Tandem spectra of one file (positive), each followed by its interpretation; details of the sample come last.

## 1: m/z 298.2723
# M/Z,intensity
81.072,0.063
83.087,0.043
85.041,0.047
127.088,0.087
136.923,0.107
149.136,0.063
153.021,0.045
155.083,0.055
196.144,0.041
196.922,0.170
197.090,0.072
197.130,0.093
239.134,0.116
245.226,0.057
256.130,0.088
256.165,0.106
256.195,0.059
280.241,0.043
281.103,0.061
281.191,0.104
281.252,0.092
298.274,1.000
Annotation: Tentative composition C18H36NO2+. A better scan would help confirm this. Eluted at 114 s.

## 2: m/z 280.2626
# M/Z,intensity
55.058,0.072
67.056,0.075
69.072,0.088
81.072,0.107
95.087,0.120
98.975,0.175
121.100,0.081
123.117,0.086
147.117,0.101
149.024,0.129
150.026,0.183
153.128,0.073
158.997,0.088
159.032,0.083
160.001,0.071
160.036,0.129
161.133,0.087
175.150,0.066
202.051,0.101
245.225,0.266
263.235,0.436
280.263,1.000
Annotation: The ion is C18H34NO+. Eluted at 129 s.

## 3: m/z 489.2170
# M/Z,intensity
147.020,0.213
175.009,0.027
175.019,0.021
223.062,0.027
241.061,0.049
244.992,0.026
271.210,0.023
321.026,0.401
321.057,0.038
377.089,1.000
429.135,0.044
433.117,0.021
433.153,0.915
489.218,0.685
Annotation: Tentative composition C23H39O7P2+. Another ion of the same compound would help confirm this. Eluted at 127 s.
Fragment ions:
  489.218: C23H39O7P2+ precursor
  433.153: C19H31O7P2+
  377.089: C15H23O7P2+
  241.061: C11H14O4P+
  147.020: C5H8O3P+

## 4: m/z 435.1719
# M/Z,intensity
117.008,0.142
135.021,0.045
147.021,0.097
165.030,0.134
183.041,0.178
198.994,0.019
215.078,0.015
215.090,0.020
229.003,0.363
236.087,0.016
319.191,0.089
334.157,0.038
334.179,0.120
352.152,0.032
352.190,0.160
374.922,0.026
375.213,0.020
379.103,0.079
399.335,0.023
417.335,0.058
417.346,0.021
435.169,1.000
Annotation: Likely formula C19H32O7P2 ([M+H]+, ion C19H33O7P2+). Eluted at 112 s.

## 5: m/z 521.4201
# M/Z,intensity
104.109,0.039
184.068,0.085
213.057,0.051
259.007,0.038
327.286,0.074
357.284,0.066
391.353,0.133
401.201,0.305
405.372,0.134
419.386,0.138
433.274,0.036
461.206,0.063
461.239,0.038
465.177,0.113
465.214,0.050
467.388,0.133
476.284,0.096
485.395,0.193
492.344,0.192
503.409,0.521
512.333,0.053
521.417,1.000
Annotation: Tentative composition C32H57O5+. Eluted at 117 s.

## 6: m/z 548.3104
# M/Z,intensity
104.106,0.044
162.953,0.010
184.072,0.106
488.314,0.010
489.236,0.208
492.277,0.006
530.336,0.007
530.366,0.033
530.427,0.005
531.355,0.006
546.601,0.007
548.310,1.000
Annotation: Neutral losses: C3H9N to 489.236. Small ions: 104.106 C5H14NO+. Often a marker: 104.106 (choline); isomers are possible. Formula: undetermined. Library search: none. Eluted at 112 s.

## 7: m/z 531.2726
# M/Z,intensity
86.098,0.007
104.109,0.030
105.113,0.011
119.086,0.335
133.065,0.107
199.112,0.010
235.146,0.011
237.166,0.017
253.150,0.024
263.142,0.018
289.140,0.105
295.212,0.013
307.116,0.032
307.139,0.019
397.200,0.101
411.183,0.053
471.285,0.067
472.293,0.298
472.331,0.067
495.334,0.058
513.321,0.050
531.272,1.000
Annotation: Tentative composition C33H39O6+. Another ion of the same compound would help confirm this. Eluted at 127 s.

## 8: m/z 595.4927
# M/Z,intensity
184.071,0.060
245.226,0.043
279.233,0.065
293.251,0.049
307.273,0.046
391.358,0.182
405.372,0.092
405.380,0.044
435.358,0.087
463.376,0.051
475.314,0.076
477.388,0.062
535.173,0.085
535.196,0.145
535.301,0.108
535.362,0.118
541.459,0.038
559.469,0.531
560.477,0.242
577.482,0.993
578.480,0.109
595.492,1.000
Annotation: Likely formula C36H66O6 ([M+H]+, ion C36H67O6+). Eluted at 128 s.
Fragment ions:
  595.492: C36H67O6+ precursor
  577.482: C36H65O5+
  560.477: C36H64O4+•
  559.469: C36H63O4+
  463.376: C29H51O4+
  405.372: C27H49O2+
  391.358: C26H47O2+
  279.233: C18H31O2+
  245.226: C18H29+
Structure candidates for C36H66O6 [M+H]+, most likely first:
  CCCCCCC(O)CC=CCCCCCCC(C(=O)O)C(=CCC(O)CCCCCC)CCCCCCCC(=O)O, p=0.17
  CCCCCCC(O)CC=CCCCCCCC(C(=O)O)C(=CCCCCCCCCO)CCCCCCCC(=O)O, p=0.08
  CCCCCCC1C=CC(CCCCCCCC(=O)O)C(C(O)C(O)CCCCCCCC(=O)O)C1CCCCCC (in silico), p=0.03
  other, p=0.72

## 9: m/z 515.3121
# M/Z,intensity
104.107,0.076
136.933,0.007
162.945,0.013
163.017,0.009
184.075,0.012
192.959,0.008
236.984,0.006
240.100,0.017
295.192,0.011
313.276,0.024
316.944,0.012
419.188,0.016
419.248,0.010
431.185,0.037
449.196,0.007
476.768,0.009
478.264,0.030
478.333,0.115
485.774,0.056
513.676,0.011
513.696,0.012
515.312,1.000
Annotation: Small ions: 104.107 C5H14NO+. Often a marker: 104.107 (choline); isomers are possible. Formula: undetermined. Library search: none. Eluted at 94 s.

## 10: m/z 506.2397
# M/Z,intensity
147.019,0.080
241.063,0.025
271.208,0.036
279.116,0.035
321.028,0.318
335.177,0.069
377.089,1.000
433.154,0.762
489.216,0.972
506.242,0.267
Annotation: Likely formula C23H38O7P2 ([M+NH4]+, ion C23H42NO7P2+). Eluted at 127 s.
Fragment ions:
  506.242: C23H42NO7P2+ precursor
  489.216: C23H39O7P2+
  433.154: C19H31O7P2+
  377.089: C15H23O7P2+
  335.177: C19H28O3P+
  321.028: C11H15O7P2+
Structure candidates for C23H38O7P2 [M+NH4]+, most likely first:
  CC(C)(C)c1cc(C(C)(C)C)c(OP2OCC3(CO2)COP(=O)(O)OC3)c(C(C)(C)C)c1 (in silico), p=0.18
  other, p=0.82

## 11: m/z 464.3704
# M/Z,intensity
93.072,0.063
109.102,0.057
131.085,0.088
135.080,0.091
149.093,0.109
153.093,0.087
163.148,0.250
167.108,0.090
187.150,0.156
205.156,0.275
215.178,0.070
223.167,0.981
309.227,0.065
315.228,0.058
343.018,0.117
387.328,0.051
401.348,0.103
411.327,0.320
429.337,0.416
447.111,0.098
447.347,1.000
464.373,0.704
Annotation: Tentative composition C28H50NO4+. A better scan would help confirm this. Eluted at 102 s.
Fragment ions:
  464.373: C28H50NO4+ precursor
  447.347: C28H47O4+
  429.337: C28H45O3+
  411.327: C28H43O2+
  215.178: C16H23+
  163.148: C12H19+
  135.080: C9H11O+
  131.085: C10H11+
  109.102: C8H13+

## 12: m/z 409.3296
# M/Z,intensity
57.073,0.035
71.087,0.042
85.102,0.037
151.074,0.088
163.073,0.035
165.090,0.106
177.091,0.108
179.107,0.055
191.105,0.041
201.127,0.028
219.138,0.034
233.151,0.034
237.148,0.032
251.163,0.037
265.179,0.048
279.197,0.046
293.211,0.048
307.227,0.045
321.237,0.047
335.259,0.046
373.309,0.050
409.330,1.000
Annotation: Tentative composition C25H45O4+. A better scan would help confirm this. Eluted at 115 s.

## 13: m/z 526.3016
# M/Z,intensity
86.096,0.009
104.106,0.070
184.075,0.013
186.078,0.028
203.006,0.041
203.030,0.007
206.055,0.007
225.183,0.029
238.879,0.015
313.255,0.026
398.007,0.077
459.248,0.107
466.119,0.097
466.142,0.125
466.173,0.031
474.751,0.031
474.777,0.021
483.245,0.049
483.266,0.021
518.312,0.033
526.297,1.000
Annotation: Small ions: 104.106 C5H14NO+, 86.096 C5H12N+. Often a marker: 104.106 (choline); isomers are possible. Formula: undetermined. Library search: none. Eluted at 96 s.

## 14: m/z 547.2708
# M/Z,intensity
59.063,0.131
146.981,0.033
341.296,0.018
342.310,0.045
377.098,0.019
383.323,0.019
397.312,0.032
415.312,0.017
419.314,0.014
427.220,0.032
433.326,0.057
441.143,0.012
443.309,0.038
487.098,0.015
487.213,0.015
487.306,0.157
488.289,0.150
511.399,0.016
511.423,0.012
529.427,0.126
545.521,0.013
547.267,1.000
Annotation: Tentative composition C25H45N2O7P2+. Another ion of the same compound would help confirm this. Eluted at 126 s.

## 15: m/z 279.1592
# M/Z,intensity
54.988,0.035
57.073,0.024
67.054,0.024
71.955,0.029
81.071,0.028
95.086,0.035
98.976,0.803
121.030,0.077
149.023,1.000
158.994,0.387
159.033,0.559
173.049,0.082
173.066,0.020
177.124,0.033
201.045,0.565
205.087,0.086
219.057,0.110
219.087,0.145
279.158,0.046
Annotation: Probably not a sample metabolite as such: calcium adduct ion, CaC10H27N2O4+. Eluted at 132 s.

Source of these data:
Species named by the depositors: Homo sapiens
Data set: Metabolomics Workbench ST000708 - GNPS - Metabolic effects of weight reduction of very low energy diet vs dietary counseling
Accession: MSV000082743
